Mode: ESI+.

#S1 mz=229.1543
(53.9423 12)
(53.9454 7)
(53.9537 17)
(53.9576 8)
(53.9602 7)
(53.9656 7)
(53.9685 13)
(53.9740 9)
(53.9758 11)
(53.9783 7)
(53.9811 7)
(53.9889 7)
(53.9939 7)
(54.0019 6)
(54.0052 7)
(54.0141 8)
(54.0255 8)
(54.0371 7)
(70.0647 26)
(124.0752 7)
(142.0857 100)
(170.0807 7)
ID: Likely formula C11H20N2O3 ([M+H]+, ion C11H21N2O3+). Class: Carboxylic acids and derivatives. Confidence 0.82. Elutes at 1.5 min.
Annotated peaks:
m/z 70.0647 C4H8N+
m/z 124.0752 C7H10NO+
m/z 142.0857 C7H12NO2+ loss of C4H9NO
m/z 170.0807 C8H12NO3+ loss of C3H9N

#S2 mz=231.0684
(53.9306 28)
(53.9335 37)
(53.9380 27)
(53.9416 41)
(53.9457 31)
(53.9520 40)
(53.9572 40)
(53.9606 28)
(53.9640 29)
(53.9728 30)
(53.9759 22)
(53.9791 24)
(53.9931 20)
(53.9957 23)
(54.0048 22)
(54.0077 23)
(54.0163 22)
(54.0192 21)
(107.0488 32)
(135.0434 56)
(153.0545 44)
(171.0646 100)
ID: Best ion formula, uncertain: C10H15O4S+. Some main peaks are unassigned, so the spectrum may be mixed. Elutes at 3.2 min.

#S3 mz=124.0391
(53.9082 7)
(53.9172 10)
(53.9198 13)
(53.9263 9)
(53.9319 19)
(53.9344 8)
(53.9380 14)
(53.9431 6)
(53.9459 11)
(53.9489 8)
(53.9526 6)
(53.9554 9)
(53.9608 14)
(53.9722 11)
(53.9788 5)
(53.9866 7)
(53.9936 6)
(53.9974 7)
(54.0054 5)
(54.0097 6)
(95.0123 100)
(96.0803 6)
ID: Best ion formula, uncertain: C6H6NO2+. Confidence 0.88. Elutes at 2.7 min.
Annotated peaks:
m/z 53.9974 C2NO+ loss of C4H6O
m/z 95.0123 C5H3O2+ loss of CH3N

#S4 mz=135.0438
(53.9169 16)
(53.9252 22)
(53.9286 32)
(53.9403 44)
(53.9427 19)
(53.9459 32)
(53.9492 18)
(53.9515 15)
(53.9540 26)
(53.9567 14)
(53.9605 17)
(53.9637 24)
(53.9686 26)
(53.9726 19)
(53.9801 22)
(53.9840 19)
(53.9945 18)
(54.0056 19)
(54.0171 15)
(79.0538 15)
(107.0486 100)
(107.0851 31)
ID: The ion is C8H7O2+. Some main peaks are unassigned, so the spectrum may be mixed. Elutes at 3.2 min.

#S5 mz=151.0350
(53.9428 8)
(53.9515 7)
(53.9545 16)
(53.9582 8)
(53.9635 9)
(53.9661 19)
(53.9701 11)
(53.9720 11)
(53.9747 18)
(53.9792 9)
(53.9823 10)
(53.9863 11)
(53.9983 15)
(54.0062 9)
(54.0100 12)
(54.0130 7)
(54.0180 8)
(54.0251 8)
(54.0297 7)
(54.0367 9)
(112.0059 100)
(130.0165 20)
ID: Formula: undetermined. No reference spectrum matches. Elutes at 0.9 min.

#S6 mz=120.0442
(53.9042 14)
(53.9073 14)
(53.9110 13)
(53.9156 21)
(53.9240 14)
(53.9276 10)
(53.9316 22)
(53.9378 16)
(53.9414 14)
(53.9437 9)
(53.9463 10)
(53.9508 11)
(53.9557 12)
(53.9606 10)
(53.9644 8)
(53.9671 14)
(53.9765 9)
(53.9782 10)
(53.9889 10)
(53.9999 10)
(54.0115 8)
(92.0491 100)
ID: Best ion formula, uncertain: C7H6NO+. A better scan would help confirm this. Some main peaks are unassigned, so the spectrum may be mixed. Elutes at 3.4 min.

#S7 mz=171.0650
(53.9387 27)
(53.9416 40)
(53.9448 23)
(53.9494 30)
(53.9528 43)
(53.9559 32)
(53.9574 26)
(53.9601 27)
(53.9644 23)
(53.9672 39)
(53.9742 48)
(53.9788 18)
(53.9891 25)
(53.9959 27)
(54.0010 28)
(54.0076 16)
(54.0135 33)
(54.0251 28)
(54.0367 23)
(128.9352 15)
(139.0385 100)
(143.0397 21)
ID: The ion is C8H11O4+. Some main peaks are unassigned, so the spectrum may be mixed. Elutes at 2.4 min.

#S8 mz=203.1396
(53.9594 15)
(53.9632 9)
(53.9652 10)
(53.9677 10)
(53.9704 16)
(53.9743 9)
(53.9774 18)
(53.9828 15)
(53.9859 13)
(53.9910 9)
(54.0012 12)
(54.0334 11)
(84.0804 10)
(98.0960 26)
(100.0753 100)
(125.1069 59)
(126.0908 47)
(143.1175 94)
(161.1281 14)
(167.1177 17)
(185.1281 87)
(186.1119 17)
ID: Likely formula C9H18N2O3 ([M+H]+, ion C9H19N2O3+). Confidence 0.79. Elutes at 1.0 min.
Annotated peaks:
m/z 54.0334 C3H4N+
m/z 84.0804 C5H10N+
m/z 98.0960 C6H12N+
m/z 100.0753 C5H10NO+
m/z 125.1069 C7H13N2+ loss of C2H6O3
m/z 126.0908 C7H12NO+ loss of C2H7NO2
m/z 143.1175 C7H15N2O+ loss of C2H4O2
m/z 161.1281 C7H17N2O2+ loss of C2H2O
m/z 167.1177 C9H15N2O+ loss of 2 H2O
m/z 185.1281 C9H17N2O2+ loss of H2O
m/z 186.1119 C9H16NO3+ loss of NH3

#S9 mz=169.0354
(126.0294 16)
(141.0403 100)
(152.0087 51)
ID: Likely Uric acid, O=c1[nH]c(=O)c2[nH]c(O)nc2[nH]1 (C5H4N4O3, [M+H]+). Class: Imidazopyrimidines. Confidence 0.86. Elutes at 1.3 min.
Annotated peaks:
m/z 126.0294 C4H4N3O2+ loss of HNCO
m/z 141.0403 C4H5N4O2+ loss of CO
Structure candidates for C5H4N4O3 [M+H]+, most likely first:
0.86 Uric acid, O=c1[nH]c(=O)c2[nH]c(O)nc2[nH]1
0.04 2,4-dihydro-1H-pyrazolo[4,3-d]pyrimidine-3,5,7-trione, O=c1[nH]c(=O)c2[nH][nH]c(=O)c2[nH]1
0.10 none of these

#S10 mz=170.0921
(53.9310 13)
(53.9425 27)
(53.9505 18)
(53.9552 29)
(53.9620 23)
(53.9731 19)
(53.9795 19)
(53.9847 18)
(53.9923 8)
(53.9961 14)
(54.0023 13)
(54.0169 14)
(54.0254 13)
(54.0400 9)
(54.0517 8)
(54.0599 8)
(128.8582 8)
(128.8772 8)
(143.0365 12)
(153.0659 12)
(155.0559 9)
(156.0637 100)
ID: Best ion formula, uncertain: C7H12N3O2+. Some main peaks are unassigned, so the spectrum may be mixed. Elutes at 1.4 min.

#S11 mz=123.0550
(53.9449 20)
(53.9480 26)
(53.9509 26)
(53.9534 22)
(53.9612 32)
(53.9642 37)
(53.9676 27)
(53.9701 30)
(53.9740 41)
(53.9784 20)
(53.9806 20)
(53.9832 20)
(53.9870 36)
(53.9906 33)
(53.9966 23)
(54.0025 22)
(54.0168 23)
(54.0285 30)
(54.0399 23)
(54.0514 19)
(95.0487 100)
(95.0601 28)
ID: Best ion formula, uncertain: C6H7N2O+. Some main peaks are unassigned, so the spectrum may be mixed. Elutes at 1.0 min.

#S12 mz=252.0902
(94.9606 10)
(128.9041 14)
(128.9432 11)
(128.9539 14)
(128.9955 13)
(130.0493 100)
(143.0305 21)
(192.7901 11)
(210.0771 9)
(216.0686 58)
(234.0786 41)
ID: Likely formula C9H17NO5S ([M+H]+, ion C9H18NO5S+). A better scan would help confirm this. Confidence 0.75. Elutes at 1.7 min.
Annotated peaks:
m/z 130.0493 C5H8NO3+
m/z 216.0686 C9H14NO3S+ loss of 2 H2O
m/z 234.0786 C9H16NO4S+ loss of H2O
Structure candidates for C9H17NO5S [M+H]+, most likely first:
0.23 N-Acetyl-S- (3,4-dihydroxybutyl)-cysteine, CC(=O)NC(CSCCC(O)CO)C(=O)O
0.04 CC(=O)NC(CS(=O)CCCCO)C(=O)O (in silico)
0.73 none of these

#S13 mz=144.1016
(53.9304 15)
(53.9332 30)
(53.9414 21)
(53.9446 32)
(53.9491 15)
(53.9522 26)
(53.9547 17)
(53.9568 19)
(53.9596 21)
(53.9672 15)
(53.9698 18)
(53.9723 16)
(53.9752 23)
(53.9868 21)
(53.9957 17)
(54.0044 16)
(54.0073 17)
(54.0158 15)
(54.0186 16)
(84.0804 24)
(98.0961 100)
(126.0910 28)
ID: The ion is C7H14NO2+. Some main peaks are unassigned, so the spectrum may be mixed. Elutes at 1.2 min.

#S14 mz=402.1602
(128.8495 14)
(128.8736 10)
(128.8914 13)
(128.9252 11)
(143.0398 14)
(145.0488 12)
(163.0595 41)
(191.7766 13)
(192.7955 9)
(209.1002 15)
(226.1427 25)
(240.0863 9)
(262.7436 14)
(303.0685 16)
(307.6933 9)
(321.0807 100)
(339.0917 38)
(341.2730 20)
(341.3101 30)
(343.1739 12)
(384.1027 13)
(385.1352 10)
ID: Best ion formula, uncertain: C14H28NO12+. Confidence 0.84. Elutes at 1.4 min.
Annotated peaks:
m/z 145.0488 C6H9O4+
m/z 163.0595 C6H11O5+
m/z 226.1427 C12H20NO3+
m/z 240.0863 C11H14NO5+
m/z 321.0807 C12H17O10+ loss of C2H11NO2
m/z 339.0917 C12H19O11+ loss of C2H9NO

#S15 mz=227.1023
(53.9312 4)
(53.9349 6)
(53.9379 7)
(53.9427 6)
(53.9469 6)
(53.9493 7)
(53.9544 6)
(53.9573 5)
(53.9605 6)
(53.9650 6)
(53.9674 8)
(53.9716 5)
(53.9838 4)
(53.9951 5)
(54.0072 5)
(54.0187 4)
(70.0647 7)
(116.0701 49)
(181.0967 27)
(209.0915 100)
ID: Likely formula C10H14N2O4 ([M+H]+, ion C10H15N2O4+). Class: Carboxylic acids and derivatives. Confidence 0.89. Elutes at 2.4 min.
Annotated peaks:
m/z 70.0647 C4H8N+
m/z 116.0701 C5H10NO2+
m/z 181.0967 C9H13N2O2+ loss of CH2O2
m/z 209.0915 C10H13N2O3+ loss of H2O

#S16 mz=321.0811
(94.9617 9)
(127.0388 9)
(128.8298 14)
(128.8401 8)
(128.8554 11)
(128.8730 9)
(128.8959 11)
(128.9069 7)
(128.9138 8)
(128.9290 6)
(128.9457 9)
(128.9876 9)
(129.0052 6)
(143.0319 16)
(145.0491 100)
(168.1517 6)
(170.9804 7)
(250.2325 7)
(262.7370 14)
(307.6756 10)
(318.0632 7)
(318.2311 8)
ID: Best ion formula, uncertain: C12H17O10+. Confidence 0.60. Elutes at 1.2 min.
Annotated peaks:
m/z 127.0388 C6H7O3+
m/z 145.0491 C6H9O4+

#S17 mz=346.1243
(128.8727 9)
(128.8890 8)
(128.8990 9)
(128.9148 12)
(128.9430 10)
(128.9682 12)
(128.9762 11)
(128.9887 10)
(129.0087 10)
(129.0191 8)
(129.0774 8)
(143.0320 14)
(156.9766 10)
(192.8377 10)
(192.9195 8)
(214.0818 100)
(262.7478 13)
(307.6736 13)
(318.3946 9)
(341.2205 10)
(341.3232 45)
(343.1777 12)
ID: Best ion formula, uncertain: C13H20N3O8+. Some main peaks are unassigned, so the spectrum may be mixed. Elutes at 1.1 min.

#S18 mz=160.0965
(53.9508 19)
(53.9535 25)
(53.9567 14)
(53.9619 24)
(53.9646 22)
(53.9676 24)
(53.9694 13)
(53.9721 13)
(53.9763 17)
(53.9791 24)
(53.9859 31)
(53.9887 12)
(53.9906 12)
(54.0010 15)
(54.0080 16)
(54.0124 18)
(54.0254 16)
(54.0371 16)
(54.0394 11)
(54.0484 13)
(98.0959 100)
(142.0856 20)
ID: The ion is C7H14NO3+. Some main peaks are unassigned, so the spectrum may be mixed. Elutes at 1.7 min.

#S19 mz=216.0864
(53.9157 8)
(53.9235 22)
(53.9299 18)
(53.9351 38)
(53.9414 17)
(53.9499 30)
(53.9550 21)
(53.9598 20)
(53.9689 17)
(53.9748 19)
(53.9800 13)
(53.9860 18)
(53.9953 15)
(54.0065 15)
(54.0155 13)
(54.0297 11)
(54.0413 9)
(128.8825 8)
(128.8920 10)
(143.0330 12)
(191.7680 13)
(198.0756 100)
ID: Best ion formula, uncertain: C9H14NO5+. Some main peaks are unassigned, so the spectrum may be mixed. Elutes at 2.8 min.

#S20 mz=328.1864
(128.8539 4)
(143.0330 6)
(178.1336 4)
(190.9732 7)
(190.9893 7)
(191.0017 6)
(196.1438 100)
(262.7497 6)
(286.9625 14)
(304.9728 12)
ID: Best ion formula, uncertain: C15H26N3O5+. Confidence 0.64. Elutes at 3.5 min.
Annotated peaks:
m/z 178.1336 C10H16N3+
m/z 196.1438 C10H18N3O+

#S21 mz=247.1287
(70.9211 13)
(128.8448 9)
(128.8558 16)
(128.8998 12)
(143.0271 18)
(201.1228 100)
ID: Likely formula C10H18N2O5 ([M+H]+, ion C10H19N2O5+). A better scan would help confirm this. Confidence 0.76. Elutes at 3.4 min.
Annotated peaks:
m/z 201.1228 C9H17N2O3+ loss of CH2O2

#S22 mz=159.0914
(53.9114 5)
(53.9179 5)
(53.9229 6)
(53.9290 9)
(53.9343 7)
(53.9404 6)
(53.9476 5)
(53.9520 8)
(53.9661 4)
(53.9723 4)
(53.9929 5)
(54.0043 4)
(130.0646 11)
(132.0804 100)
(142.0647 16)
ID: Likely formula C10H10N2 ([M+H]+, ion C10H11N2+). Confidence 0.90. Elutes at 3.8 min.
Annotated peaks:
m/z 130.0646 C9H8N+ loss of CH3N
m/z 132.0804 C9H10N+ loss of HCN
m/z 142.0647 C10H8N+ loss of NH3

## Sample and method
Source: Homo sapiens
MS platform: LTQ Orbitrap
Sample metadata: material: urine; treatment: blueberry (Vaccinium corymbosum) supplement; time: 360 min; method: positive ionization, DDA, LTQ Orbitrap
Data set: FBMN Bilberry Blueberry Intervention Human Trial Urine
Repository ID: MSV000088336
